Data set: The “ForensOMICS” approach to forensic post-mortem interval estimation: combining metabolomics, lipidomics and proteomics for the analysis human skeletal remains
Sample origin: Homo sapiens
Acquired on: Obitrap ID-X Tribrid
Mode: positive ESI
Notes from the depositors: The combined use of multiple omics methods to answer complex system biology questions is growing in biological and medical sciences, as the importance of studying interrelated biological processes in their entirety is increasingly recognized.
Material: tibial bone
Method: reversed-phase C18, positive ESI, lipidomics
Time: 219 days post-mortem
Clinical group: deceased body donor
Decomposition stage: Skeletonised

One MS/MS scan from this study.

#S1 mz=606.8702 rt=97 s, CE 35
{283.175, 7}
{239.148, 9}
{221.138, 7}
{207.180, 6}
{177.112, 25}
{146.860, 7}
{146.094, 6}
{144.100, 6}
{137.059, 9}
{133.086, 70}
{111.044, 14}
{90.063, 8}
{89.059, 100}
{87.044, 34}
Likely multiply charged ion. Another ion of the same compound would help confirm this. Confidence 0.90. The spectrum may be mixed.
